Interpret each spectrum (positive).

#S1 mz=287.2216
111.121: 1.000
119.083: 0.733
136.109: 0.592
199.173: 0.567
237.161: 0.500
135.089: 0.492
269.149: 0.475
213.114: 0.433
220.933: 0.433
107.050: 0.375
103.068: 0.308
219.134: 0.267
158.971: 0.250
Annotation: Tentative composition C16H31O4+. Another ion of the same compound would help confirm this. Some main peaks are unassigned, so the spectrum may be mixed. Observed at 7.1 min.

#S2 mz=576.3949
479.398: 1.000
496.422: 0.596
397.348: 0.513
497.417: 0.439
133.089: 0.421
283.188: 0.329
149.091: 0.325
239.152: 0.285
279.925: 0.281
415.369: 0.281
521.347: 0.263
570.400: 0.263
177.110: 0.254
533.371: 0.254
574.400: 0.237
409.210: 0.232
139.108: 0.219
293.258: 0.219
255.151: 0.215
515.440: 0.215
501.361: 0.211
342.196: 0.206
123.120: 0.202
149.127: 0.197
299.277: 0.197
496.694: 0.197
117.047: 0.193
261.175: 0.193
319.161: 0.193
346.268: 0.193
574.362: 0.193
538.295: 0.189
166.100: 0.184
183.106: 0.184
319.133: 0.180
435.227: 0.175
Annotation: Mass differences fit C2H5NO2 to 501.361. By mass alone: 149.127 C6H17N2O2+, 149.091 C5H13N2O3+. No formula scored well. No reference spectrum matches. Observed at 7.2 min.

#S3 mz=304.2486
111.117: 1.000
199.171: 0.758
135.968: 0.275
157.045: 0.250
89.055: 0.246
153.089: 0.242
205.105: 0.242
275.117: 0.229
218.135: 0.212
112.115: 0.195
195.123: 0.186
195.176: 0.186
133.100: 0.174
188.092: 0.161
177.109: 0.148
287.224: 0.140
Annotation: Tentative composition C16H34NO4+. Some main peaks are unassigned, so the spectrum may be mixed. Observed at 7.6 min.

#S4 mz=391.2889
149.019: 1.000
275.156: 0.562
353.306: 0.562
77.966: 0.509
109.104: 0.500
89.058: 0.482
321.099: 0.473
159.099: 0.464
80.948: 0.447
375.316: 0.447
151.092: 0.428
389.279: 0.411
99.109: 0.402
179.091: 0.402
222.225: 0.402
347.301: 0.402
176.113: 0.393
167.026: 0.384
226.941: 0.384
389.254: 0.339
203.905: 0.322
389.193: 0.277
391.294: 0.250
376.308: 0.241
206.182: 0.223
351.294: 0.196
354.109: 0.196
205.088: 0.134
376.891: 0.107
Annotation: Mass differences fit CO2 to 347.301. By mass alone: 89.058 C4H9O2+. Possible markers: 89.058 (polyethylene glycol unit). No formula scored well. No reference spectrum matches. Observed at 8.2 min.

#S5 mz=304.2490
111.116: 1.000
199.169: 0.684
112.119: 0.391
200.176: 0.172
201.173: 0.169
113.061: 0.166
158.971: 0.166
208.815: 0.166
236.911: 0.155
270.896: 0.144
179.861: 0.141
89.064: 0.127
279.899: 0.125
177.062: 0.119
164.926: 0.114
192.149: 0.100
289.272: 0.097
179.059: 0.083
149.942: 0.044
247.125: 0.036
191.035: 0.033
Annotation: Tentative composition C16H34NO4+. Observed at 8.3 min.
Assigned peaks: 111.116 = C8H15+ (loss of C8H19NO4); 113.061 = C6H9O2+ (loss of C10H25NO2); 199.169 = C12H23O2+ (loss of C4H11NO2)

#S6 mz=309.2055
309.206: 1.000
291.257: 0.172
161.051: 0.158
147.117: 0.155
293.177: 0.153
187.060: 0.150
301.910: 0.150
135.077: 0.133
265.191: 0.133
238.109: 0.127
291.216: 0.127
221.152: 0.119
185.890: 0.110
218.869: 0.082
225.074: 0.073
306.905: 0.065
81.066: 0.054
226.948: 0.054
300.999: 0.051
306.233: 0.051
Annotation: Tentative composition C16H30NaO4+. Another ion of the same compound would help confirm this. Observed at 8.3 min.

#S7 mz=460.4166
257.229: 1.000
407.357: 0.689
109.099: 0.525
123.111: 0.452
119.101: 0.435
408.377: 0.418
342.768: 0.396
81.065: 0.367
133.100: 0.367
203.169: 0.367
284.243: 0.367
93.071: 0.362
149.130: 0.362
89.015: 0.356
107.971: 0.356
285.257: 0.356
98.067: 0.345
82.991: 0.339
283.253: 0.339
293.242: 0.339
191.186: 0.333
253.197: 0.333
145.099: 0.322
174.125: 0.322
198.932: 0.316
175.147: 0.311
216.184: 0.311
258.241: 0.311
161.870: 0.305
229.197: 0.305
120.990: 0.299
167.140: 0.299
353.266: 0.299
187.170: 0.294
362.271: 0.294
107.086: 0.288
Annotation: Tentative composition C30H54NO2+. This scan alone may not settle the call. Some main peaks are unassigned, so the spectrum may be mixed. Observed at 8.6 min.

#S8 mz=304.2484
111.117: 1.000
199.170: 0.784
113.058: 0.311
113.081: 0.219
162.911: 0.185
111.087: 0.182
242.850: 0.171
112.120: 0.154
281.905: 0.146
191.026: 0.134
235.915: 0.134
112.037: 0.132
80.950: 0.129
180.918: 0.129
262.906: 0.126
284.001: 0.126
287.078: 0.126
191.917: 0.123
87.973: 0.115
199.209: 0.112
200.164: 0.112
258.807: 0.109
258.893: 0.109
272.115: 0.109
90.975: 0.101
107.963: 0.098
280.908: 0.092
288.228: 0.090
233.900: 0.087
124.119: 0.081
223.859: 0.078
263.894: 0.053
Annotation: Tentative composition C16H34NO4+. Some main peaks are unassigned, so the spectrum may be mixed. Observed at 9.3 min.

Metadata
Organism: Homo sapiens
Instrument: maXis
Time: week 3.5
Clinical group: healthy
Method: C18 positive ESI, maXis Q-TOF
Treatment: no beauty products
Material: skin swab, Foot
Title: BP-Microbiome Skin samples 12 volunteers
